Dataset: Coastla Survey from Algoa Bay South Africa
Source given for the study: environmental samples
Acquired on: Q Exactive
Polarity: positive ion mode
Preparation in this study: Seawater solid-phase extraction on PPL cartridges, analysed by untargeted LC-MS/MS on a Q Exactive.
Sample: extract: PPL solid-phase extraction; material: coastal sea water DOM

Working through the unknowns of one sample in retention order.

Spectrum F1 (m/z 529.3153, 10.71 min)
TOP | 269.0805 [C16H13O4+]	325.1430 [C20H21O4+]	335.1489 [C18H23O6+ loss of C13H22O]
HIGH | 203.0700 [C12H11O3+]	245.1173 [C15H17O3+]	259.1319	275.1277 [C16H19O4+]	303.1222 [C17H19O5+]	367.1532	381.2063 [C24H29O4+ loss of C7H16O3]	423.2163
MID | 189.0544 [C11H9O3+]	203.1066 [C13H15O2+]	279.0855	339.1585	385.1645 [C22H25O6+ loss of C9H20O]	395.2226 [C25H31O4+ loss of C6H14O3]	399.1771	417.1874	441.2278 [C26H33O6+ loss of C5H12O]	455.2375	473.2519
ID: Ion formula probably C31H45O7+. Estimated probability 0.83.

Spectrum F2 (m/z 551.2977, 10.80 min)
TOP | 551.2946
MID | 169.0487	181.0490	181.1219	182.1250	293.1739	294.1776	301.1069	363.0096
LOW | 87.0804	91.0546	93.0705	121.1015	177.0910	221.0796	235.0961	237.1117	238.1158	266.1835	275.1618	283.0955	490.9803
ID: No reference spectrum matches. No confident formula. Small ions: 121.1015 C9H13+, 93.0705 C7H9+, 91.0546 C7H7+, 87.0804 C5H11O+.

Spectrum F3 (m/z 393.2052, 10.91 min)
TOP | 337.1429 [C21H21O4+ loss of C4H8]
MID | 81.0704 [C6H9+]	91.0548 [C7H7+]	95.0860 [C7H11+]	105.0705 [C8H9+]	205.0855 [C12H13O3+ loss of C13H16O]	319.1328 [C21H19O3+ loss of C4H10O]	393.1996
LOW | 83.0861 [C6H11+]	93.0705 [C7H9+]	107.0861 [C8H11+]	109.1015 [C8H13+]	119.0856 [C9H11+]	121.1015 [C9H13+]	123.1170 [C9H15+]	133.1019	135.1172 [C10H15+]	137.1326 [C10H17+]	149.1320 [C11H17+]	151.0753 [C9H11O2+]	187.0759 [C12H11O2+]	375.2872
ID: Likely formula C25H28O4 ([M+H]+, ion C25H29O4+). Estimated probability 0.82.

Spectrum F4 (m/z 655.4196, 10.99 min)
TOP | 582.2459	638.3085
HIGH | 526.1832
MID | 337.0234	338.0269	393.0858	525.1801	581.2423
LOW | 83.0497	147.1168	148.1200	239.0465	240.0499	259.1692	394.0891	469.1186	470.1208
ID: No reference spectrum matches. No confident formula. Small ions: 147.1168 C11H15+, 83.0497 C5H7O+.

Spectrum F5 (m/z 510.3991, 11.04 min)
TOP | 255.2318 [C16H31O2+]
MID | 89.0602 [C4H9O2+]	133.0863	239.1487 [C10H23O6+]
LOW | 85.1021 [C6H13+]	93.0705	95.0860 [C7H11+]	177.0910 [C11H13O2+]	199.1345	304.1498	415.3141	457.3259
ID: [M+NH4]+ of C26H52O8; a weak lead is CCCCCCCCCCCCCC(=O)OCCOCCOCCOCCOCCOCCO or something close to it. Likely class: Fatty Acyls. Estimated probability 0.62.
Possible structures for C26H52O8 [M+NH4]+ (probability): CCCCCCCCCCCCCC(=O)OCCOCCOCCOCCOCCOCCO, p=0.62; something else, p=0.38

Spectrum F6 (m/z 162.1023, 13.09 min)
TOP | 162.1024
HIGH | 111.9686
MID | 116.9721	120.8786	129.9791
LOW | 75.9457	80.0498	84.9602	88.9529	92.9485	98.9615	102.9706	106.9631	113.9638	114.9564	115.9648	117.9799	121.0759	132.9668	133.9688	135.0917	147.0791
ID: Ion formula probably C9H12N3+. The call may need more than this one scan.

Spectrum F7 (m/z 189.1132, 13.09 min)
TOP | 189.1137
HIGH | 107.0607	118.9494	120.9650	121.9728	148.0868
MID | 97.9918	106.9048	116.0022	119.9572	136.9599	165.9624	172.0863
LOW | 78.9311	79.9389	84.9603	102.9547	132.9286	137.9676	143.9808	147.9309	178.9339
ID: Ion formula C10H13N4+; adduct and structure open. A better scan would help confirm this. Much of the strong signal is not assigned to this ion.
